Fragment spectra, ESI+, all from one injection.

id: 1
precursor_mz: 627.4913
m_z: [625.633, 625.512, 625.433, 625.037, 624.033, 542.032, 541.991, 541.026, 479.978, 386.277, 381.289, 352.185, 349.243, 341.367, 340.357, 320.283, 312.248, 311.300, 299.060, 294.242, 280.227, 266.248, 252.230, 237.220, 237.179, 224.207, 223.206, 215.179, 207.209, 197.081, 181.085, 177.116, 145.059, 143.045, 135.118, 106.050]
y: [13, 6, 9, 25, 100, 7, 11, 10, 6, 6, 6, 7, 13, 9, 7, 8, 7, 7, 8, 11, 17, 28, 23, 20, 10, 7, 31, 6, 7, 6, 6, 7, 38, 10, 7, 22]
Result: Small ions: 143.045 C5H7N2O3+, 106.050 C3H8NO3+. Retention 14.5 min.

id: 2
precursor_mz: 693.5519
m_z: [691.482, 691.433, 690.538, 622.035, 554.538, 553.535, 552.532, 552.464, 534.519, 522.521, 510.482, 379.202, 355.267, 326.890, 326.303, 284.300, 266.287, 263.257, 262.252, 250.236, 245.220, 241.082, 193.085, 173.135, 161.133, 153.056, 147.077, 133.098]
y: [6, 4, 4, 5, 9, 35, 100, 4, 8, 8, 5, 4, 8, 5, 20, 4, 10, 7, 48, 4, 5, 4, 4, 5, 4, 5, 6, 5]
ann: [null, null, null, null, null, null, "C35H70NO3+ (C2H8NO4P lost)", null, null, "C34H68NO2+ (C3H10NO5P lost)", null, null, null, null, "C20H40NO2+", null, null, null, "C18H32N+", null, "C13H29N2O2+", "C8H18O6P+", null, null, null, null, null, null]
Result: Tentative composition C37H78N2O7P+. Retention 13.4 min.

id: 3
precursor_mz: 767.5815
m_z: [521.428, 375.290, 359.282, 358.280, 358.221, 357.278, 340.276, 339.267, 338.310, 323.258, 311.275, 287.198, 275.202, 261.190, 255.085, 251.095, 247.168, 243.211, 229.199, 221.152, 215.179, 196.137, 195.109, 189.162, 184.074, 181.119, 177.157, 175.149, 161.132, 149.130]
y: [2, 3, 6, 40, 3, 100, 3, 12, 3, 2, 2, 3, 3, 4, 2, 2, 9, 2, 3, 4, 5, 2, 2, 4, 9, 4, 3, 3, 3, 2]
ann: [null, null, null, null, null, "C24H37O2+", null, "C24H35O+", null, null, null, null, null, null, null, null, "C16H23O2+", null, null, "C14H21O2+", "C16H23+", null, null, null, null, null, null, null, null, null]
Result: Tentative composition C48H79O7+. This scan alone may not settle the call. Retention 13.9 min.

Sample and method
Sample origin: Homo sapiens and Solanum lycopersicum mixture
MS platform: maXis
Extract: 70/30 methanol/water, SPE Oasis HLB
Material: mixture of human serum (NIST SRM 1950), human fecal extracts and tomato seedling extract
Serum percent: 0
Project: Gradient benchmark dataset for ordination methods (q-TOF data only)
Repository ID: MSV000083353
